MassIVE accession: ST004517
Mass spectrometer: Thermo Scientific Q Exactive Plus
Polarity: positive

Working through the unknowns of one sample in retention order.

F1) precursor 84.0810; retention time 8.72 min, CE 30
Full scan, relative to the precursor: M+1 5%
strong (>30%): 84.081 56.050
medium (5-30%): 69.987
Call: Ion formula C5H10N+; adduct and structure open. A better scan would help confirm this. Estimated probability 0.98.
Annotated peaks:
  56.050 C3H6N+ (C2H4 lost)
  84.081 precursor
Structure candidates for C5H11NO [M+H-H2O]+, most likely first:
  Prolinol, OCC1CCCN1 0.16
  something else 0.84

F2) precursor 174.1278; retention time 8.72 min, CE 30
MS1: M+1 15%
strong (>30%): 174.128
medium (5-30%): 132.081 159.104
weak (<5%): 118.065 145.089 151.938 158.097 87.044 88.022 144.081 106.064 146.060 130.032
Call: [M+H]+ of C12H15N; best candidate, uncertain: 2,2,4-Trimethyl-1,2-dihydroquinoline, CC1=CC(C)(C)Nc2ccccc21. Likely class: Quinolines and derivatives. Estimated probability 0.65.
Annotated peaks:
  106.064 C7H8N+ (C5H8 lost)
  118.065 C8H8N+ (C4H8 lost)
  132.081 C9H10N+ (C3H6 lost)
  144.081 C10H10N+ (C2H6 lost)
  145.089 C10H11N+•
  158.097 C11H12N+ (CH4 lost)
  159.104 C11H13N+•
  174.128 precursor
Structure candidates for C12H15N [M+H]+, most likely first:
  2,2,4-Trimethyl-1,2-dihydroquinoline, CC1=CC(C)(C)Nc2ccccc21 0.65
  something else 0.35

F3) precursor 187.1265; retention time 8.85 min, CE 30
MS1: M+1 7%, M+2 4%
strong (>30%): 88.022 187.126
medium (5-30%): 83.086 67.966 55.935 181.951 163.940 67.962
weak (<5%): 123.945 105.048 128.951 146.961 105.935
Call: [M+H]+ of C9H18N2S; a weak lead is 3-cyclohexyl-1,1-dimethylthiourea, CN(C)C(=S)NC1CCCCC1 or something close to it. Estimated probability 0.52.
Annotated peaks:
  83.086 C6H11+
  88.022 C3H6NS+ (C6H13N lost)
  105.048 C3H9N2S+ (C6H10 lost)
  187.126 precursor
Structure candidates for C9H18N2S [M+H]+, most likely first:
  3-cyclohexyl-1,1-dimethylthiourea, CN(C)C(=S)NC1CCCCC1 0.47
  something else 0.53

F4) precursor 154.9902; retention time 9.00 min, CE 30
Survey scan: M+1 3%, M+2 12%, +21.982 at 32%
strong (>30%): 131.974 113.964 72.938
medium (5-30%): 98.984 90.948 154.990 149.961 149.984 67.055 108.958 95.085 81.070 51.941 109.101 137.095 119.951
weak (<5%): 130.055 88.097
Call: Reads as inorganic or metal-containing ion. Estimated probability 0.80.

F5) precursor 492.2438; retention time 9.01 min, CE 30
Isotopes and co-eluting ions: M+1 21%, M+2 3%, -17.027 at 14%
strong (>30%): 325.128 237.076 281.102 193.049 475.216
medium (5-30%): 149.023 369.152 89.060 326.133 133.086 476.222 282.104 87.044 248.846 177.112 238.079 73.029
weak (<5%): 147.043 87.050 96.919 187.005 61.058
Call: Best ion formula, uncertain: C22H38NO11+. Another ion of the same compound would help confirm this. Estimated probability 0.79.
Annotated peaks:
  73.029 C3H5O2+
  87.044 C4H7O2+
  89.060 C4H9O2+
  147.043 C9H7O2+
  149.023 C8H5O3+
  177.112 C8H17O4+
  193.049 C10H9O4+
  237.076 C12H13O5+
  475.216 C22H35O11+ (NH3 lost)

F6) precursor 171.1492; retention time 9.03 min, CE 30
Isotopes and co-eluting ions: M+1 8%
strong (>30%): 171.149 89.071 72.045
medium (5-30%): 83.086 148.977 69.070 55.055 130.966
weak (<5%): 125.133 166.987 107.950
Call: Likely formula C9H18N2O ([M+H]+, ion C9H19N2O+). Estimated probability 0.88.
Annotated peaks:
  55.055 C4H7+
  69.070 C5H9+
  72.045 C3H6NO+ (C6H13N lost)
  83.086 C6H11+ (C3H8N2O lost)
  89.071 C3H9N2O+ (C6H10 lost)
  171.149 precursor
Structure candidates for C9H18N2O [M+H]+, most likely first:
  3-Cyclohexyl-1,1-dimethylurea, CN(C)C(=O)NC1CCCCC1 0.27
  something else 0.73

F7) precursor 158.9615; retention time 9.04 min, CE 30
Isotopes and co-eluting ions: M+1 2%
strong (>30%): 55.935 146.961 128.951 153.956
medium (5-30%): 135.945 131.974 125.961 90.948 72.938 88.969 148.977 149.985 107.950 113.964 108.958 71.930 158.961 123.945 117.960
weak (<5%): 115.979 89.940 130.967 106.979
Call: Reads as inorganic or metal-containing ion. Estimated probability 0.80.

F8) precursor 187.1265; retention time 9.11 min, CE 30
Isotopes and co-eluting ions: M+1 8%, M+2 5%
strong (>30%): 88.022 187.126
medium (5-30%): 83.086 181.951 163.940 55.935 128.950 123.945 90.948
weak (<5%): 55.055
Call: [M+H]+ of C9H18N2S; a weak lead is 3-cyclohexyl-1,1-dimethylthiourea, CN(C)C(=S)NC1CCCCC1 or something close to it. Estimated probability 0.52.
Annotated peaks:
  55.055 C4H7+
  83.086 C6H11+
  88.022 C3H6NS+ (C6H13N lost)
  187.126 precursor
Structure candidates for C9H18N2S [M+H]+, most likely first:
  3-cyclohexyl-1,1-dimethylthiourea, CN(C)C(=S)NC1CCCCC1 0.47
  something else 0.53

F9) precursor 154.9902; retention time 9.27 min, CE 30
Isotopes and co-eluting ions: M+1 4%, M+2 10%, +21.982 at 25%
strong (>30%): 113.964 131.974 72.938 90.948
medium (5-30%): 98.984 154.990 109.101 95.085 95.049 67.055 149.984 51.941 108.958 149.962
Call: Reads as inorganic or metal-containing ion. Estimated probability 0.80.

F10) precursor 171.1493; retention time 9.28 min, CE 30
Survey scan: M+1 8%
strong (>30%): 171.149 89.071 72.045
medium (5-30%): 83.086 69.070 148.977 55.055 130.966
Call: Likely formula C9H18N2O ([M+H]+, ion C9H19N2O+). Estimated probability 0.89.
Annotated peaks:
  55.055 C4H7+
  69.070 C5H9+
  72.045 C3H6NO+ (C6H13N lost)
  83.086 C6H11+ (C3H8N2O lost)
  89.071 C3H9N2O+ (C6H10 lost)
  171.149 precursor
Structure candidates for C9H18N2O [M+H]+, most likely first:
  3-Cyclohexyl-1,1-dimethylurea, CN(C)C(=O)NC1CCCCC1 0.28
  something else 0.72

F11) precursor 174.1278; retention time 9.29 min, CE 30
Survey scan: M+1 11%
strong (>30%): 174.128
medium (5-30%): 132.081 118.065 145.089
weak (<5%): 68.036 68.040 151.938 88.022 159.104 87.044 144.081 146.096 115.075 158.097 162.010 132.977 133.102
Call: [M+H]+ of C12H15N; best candidate, uncertain: 2,2,4-Trimethyl-1,2-dihydroquinoline, CC1=CC(C)(C)Nc2ccccc21. Likely class: Quinolines and derivatives. Estimated probability 0.62.
Annotated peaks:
  118.065 C8H8N+ (C4H8 lost)
  132.081 C9H10N+ (C3H6 lost)
  144.081 C10H10N+ (C2H6 lost)
  145.089 C10H11N+•
  146.096 C10H12N+ (C2H4 lost)
  158.097 C11H12N+ (CH4 lost)
  159.104 C11H13N+•
  174.128 precursor
Structure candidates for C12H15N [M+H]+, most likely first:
  2,2,4-Trimethyl-1,2-dihydroquinoline, CC1=CC(C)(C)Nc2ccccc21 0.62
  something else 0.38

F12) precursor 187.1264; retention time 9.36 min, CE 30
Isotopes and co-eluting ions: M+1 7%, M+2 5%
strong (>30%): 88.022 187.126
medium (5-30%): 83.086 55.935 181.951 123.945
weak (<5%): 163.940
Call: [M+H]+ of C9H18N2S; a weak lead is 3-cyclohexyl-1,1-dimethylthiourea, CN(C)C(=S)NC1CCCCC1 or something close to it. Estimated probability 0.52.
Annotated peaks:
  83.086 C6H11+
  88.022 C3H6NS+ (C6H13N lost)
  187.126 precursor
Structure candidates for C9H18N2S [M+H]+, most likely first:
  3-cyclohexyl-1,1-dimethylthiourea, CN(C)C(=S)NC1CCCCC1 0.47
  something else 0.53

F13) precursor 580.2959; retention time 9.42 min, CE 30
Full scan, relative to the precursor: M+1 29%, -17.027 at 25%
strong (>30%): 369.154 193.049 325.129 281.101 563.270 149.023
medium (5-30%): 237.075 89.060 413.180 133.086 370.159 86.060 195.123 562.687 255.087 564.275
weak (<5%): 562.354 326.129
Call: Likely formula C26H42O13 ([M+NH4]+, ion C26H46NO13+). Likely class: Benzene and substituted derivatives. Estimated probability 0.79.
Annotated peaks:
  89.060 C4H9O2+
  149.023 C8H5O3+
  193.049 C10H9O4+
  195.123 C8H19O5+
  237.075 C12H13O5+
  255.087 C12H15O6+
  281.101 C14H17O6+
  563.270 C26H43O13+ (NH3 lost)
Structure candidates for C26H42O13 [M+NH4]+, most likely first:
  O=C(OCCOCCOCCOCCO)c1ccc(C(=O)OCCOCCOCCOCCOCCO)cc1 (in silico) 0.15
  O=C(OCCOCCOCCOCCO)c1cccc(C(=O)OCCOCCOCCOCCOCCO)c1 (in silico) 0.03
  something else 0.82

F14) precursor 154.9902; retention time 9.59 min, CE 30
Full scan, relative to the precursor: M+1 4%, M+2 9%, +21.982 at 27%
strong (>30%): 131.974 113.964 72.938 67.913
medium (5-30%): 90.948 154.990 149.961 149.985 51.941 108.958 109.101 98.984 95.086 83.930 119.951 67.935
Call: Reads as inorganic or metal-containing ion. Estimated probability 0.80.

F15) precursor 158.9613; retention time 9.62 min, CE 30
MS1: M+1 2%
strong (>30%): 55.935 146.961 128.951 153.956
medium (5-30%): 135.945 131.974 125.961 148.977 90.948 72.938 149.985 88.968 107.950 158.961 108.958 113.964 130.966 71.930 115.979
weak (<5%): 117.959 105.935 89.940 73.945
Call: Reads as inorganic or metal-containing ion. Estimated probability 0.80.

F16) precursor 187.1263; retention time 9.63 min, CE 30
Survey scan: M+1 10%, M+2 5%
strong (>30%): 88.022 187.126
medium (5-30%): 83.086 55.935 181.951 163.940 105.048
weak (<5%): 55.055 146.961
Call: [M+H]+ of C9H18N2S; a weak lead is 3-cyclohexyl-1,1-dimethylthiourea, CN(C)C(=S)NC1CCCCC1 or something close to it. Estimated probability 0.52.
Annotated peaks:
  55.055 C4H7+
  83.086 C6H11+
  88.022 C3H6NS+ (C6H13N lost)
  105.048 C3H9N2S+ (C6H10 lost)
  187.126 precursor
Structure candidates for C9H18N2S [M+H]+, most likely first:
  3-cyclohexyl-1,1-dimethylthiourea, CN(C)C(=S)NC1CCCCC1 0.47
  something else 0.53
